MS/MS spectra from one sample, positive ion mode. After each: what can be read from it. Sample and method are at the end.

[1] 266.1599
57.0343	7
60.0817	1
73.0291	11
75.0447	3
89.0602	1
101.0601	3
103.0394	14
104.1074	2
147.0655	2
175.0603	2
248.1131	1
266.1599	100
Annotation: Likely formula C11H24NO6 ([M]+, ion C11H24NO6+). A better scan would help confirm this. Estimated probability 0.73. Observed at 0.7 min.
Candidates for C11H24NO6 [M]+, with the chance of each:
- C[N+](C)(C)CCOC1OC(CO)C(O)C(O)C1O 29%
- C[N+](C)(C)CCOCC1OC(O)C(O)C(O)C1O 3%
- none of these 68%
Annotated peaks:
- 57.0343 C3H5O+
- 60.0817 C3H10N+
- 73.0291 C3H5O2+
- 75.0447 C3H7O2+
- 89.0602 C4H9O2+
- 101.0601 C5H9O2+
- 103.0394 C4H7O3+
- 104.1074 C5H14NO+
- 147.0655 C6H11O4+
- 266.1599 C11H24NO6+ precursor

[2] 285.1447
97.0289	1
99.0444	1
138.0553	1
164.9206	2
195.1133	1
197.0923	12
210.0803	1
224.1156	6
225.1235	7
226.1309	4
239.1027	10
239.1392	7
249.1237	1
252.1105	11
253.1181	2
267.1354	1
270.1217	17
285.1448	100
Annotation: [M+H]+ of C13H20N2O5, probably Palythene, CC=CNC1=C(OC)C(=NCC(=O)O)CC(O)(CO)C1. Class: Carboxylic acids and derivatives. Estimated probability 0.76. Observed at 0.7 min.
Candidates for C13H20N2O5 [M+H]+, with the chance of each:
- Palythene, CC=CNC1=C(OC)C(=NCC(=O)O)CC(O)(CO)C1 76%
- none of these 24%
Annotated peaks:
- 97.0289 C5H5O2+
- 99.0444 C5H7O2+
- 138.0553 C7H8NO2+
- 195.1133 C10H15N2O2+
- 197.0923 C9H13N2O3+
- 224.1156 C11H16N2O3+•
- 225.1235 C11H17N2O3+
- 239.1027 C11H15N2O4+
- 239.1392 C12H19N2O3+
- 249.1237 C13H17N2O3+
- 252.1105 C12H16N2O4+•
- 267.1354 C13H19N2O4+
- 270.1217 C12H18N2O5+•
- 285.1448 C13H21N2O5+ precursor

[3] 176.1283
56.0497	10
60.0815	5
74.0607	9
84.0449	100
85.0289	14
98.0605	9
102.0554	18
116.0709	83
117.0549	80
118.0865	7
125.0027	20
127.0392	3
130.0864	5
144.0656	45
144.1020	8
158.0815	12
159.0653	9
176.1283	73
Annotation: Likely formula C8H17NO3 ([M+H]+, ion C8H18NO3+). Estimated probability 0.87. Observed at 0.7 min.
Annotated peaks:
- 56.0497 C3H6N+
- 60.0815 C3H10N+
- 74.0607 C3H8NO+
- 84.0449 C4H6NO+
- 85.0289 C4H5O2+
- 98.0605 C5H8NO+
- 102.0554 C4H8NO2+
- 116.0709 C5H10NO2+
- 117.0549 C5H9O3+
- 118.0865 C5H12NO2+
- 130.0864 C6H12NO2+
- 144.1020 C7H14NO2+
- 176.1283 C8H18NO3+ precursor

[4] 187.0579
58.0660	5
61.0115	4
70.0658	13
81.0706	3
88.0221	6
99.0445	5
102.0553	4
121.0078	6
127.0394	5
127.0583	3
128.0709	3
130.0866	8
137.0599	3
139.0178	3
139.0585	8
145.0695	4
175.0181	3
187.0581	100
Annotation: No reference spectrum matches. No confident formula. Observed at 0.7 min.

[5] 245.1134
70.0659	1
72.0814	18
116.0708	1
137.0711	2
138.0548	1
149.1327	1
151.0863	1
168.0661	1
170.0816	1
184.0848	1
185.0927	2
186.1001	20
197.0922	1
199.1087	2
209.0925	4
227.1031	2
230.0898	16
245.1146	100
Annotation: [M+H]+ of C10H16N2O5, probably palythine, COC1C(=N)CC(O)(CO)CC1=NCC(=O)O. Class: Carboxylic acids and derivatives. Estimated probability 0.83. Observed at 0.8 min.
Candidates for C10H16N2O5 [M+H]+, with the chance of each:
- palythine, COC1C(=N)CC(O)(CO)CC1=NCC(=O)O 83%
- none of these 17%
Annotated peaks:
- 72.0814 C4H10N+
- 116.0708 C5H10NO2+
- 137.0711 C7H9N2O+
- 138.0548 C7H8NO2+
- 151.0863 C8H11N2O+
- 168.0661 C8H10NO3+
- 170.0816 C8H12NO3+
- 185.0927 C8H13N2O3+
- 197.0922 C9H13N2O3+
- 199.1087 C9H15N2O3+
- 209.0925 C10H13N2O3+
- 227.1031 C10H15N2O4+
- 230.0898 C9H14N2O5+•
- 245.1146 C10H17N2O5+ precursor

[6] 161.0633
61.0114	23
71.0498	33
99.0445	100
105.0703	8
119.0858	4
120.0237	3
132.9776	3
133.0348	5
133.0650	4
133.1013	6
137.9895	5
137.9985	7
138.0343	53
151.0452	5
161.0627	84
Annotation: Best ion formula, uncertain: C7H13O2S+. Another ion of the same compound would help confirm this. Estimated probability 0.84. Observed at 0.8 min.
Annotated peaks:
- 61.0114 C2H5S+
- 71.0498 C4H7O+
- 99.0445 C5H7O2+
- 161.0627 C7H13O2S+ precursor

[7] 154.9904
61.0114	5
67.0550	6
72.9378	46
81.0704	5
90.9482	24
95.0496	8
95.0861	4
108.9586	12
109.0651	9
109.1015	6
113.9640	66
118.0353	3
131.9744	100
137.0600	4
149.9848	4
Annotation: Reads as inorganic or metal-containing ion. Estimated probability 0.80. Observed at 0.8 min.

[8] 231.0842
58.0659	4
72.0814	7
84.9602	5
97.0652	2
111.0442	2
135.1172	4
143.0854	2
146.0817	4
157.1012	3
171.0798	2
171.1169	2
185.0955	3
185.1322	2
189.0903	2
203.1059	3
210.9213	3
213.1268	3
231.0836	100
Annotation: Best ion formula, uncertain: C8H16NaO6+. The call may need more than this one scan. Observed at 0.8 min.

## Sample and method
Source given for the study: dissolved organic matter
Acquired on: Q Exactive Plus
Preparation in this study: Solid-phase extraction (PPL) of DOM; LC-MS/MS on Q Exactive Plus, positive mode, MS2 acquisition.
Material: dissolved organic matter, PPL extract
Study: NIOZ data for DOM interlaboratory study
